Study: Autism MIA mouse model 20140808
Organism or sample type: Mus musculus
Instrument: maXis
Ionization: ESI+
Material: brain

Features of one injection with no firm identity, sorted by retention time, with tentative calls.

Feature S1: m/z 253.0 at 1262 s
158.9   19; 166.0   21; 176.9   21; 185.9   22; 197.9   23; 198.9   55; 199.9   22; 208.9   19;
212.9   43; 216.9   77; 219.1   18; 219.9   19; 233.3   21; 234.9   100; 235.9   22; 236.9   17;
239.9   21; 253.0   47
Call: Reads as inorganic or metal-containing ion.

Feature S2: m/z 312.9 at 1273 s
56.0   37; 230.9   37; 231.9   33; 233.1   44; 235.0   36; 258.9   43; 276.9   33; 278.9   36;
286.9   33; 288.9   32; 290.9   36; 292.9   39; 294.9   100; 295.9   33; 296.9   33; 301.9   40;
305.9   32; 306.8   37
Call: Reads as inorganic or metal-containing ion.

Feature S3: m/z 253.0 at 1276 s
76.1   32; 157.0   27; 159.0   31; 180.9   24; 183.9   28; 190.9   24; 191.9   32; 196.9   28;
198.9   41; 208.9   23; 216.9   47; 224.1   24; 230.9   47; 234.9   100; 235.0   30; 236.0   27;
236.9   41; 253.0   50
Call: Reads as inorganic or metal-containing ion.

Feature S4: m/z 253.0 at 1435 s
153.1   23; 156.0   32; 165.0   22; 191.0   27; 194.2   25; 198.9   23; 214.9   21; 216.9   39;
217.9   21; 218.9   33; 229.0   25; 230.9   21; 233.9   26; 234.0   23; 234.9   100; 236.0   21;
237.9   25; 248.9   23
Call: Reads as inorganic or metal-containing ion.

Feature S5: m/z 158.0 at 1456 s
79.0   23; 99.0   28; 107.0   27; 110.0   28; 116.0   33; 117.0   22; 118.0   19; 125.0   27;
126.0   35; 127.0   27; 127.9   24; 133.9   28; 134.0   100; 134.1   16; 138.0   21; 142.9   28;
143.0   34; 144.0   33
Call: Reads as inorganic or metal-containing ion.

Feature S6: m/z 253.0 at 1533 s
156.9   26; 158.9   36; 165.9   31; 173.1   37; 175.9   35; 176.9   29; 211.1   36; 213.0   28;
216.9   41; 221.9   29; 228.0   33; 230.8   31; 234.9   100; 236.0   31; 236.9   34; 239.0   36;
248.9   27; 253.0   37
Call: Reads as inorganic or metal-containing ion.

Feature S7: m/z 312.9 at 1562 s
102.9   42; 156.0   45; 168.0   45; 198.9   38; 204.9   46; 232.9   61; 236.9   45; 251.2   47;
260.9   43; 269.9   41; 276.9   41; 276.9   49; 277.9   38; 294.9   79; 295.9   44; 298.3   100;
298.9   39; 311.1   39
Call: Reads as inorganic or metal-containing ion.

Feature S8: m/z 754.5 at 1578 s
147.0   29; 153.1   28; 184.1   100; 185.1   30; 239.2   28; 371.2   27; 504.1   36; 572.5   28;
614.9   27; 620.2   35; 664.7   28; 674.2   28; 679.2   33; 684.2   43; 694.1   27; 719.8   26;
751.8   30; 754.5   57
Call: Best ion formula, uncertain: C42H77NO8P+.

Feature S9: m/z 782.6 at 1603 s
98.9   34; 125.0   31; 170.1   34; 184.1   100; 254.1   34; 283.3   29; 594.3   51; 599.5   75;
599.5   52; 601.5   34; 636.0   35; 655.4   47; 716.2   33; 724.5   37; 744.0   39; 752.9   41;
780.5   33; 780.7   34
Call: Likely the lipid PC 36:4 (C44H80NO8P, [M+H]+).

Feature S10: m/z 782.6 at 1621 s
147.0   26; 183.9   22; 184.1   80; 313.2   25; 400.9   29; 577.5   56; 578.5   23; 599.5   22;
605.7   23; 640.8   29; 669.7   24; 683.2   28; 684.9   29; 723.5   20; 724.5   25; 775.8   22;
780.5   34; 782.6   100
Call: Likely formula C44H80NO8P ([M+H]+, ion C44H81NO8P+).

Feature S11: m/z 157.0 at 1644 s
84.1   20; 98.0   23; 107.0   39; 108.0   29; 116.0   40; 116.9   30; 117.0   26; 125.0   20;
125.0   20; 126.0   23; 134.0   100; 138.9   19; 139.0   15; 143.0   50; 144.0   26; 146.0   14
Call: Reads as inorganic or metal-containing ion.

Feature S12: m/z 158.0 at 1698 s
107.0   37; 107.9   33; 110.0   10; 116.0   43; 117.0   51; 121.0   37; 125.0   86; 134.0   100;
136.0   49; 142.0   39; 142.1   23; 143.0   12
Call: Reads as inorganic or metal-containing ion.

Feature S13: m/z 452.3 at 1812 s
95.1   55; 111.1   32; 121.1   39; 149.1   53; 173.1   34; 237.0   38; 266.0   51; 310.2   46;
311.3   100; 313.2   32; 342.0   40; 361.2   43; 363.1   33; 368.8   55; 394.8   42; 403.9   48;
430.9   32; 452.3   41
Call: Best ion formula, uncertain: C21H43NO7P+.

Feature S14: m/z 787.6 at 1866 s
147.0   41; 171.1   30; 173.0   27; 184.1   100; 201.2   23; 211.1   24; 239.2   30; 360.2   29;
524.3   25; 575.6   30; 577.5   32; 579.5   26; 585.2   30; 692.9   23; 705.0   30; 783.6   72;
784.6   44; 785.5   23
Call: Best ion formula, uncertain: C44H85NO8P+. The selected precursor is its M+1 isotope peak.

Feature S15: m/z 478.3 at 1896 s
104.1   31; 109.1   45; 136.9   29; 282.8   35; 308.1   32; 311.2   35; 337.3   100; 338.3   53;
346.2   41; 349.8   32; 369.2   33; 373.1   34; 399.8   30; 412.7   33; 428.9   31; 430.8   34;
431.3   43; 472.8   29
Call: Best ion formula, uncertain: C24H49NO6P+. This spectrum alone may not be enough to confirm it.

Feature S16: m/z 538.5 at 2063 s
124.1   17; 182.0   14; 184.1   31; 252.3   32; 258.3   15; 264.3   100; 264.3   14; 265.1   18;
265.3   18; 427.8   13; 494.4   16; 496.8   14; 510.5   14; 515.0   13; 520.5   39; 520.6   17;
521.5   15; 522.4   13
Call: Likely the lipid Cer 34:1;O2 (C34H67NO3, [M+H]+).

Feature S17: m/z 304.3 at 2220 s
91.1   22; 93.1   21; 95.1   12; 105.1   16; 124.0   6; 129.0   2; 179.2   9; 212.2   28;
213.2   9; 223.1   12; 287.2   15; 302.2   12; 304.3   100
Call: Best ion formula, uncertain: C21H38N+.

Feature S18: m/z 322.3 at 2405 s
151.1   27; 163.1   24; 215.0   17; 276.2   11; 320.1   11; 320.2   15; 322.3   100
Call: Best ion formula, uncertain: C18H37NNaO2+. This ion alone may not settle the call.

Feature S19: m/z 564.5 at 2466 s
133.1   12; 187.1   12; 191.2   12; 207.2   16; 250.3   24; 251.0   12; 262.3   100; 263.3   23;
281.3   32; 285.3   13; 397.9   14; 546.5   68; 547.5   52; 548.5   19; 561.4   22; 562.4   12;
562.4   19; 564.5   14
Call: Likely formula C36H69NO3 ([M+H]+, ion C36H70NO3+).

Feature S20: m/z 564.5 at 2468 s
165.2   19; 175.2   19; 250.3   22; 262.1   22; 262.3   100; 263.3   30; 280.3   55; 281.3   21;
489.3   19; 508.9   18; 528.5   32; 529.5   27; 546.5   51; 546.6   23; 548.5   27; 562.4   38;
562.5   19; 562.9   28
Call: The ion is C36H70NO3+. A better scan would help confirm this.

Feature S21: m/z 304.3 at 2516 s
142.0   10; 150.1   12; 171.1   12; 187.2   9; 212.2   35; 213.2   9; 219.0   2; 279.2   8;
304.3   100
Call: [M]+ of C21H38N; a weak lead is Benzododecinium, CCCCCCCCCCCC[N+](C)(C)Cc1ccccc1 or something close to it.

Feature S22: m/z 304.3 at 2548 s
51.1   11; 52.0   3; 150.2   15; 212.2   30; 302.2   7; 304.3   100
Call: Best ion formula, uncertain: C21H38N+.

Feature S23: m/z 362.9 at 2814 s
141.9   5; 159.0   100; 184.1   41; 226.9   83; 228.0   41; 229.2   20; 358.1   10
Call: Reads as inorganic or metal-containing ion.

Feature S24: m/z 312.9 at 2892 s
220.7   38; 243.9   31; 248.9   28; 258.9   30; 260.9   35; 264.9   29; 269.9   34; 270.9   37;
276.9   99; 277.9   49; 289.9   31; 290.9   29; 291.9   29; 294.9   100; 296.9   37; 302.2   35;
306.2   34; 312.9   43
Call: Reads as inorganic or metal-containing ion.

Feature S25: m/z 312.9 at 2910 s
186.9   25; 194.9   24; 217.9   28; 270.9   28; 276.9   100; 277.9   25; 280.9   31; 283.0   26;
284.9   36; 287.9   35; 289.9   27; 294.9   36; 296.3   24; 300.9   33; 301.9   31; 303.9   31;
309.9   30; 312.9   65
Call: Reads as inorganic or metal-containing ion.
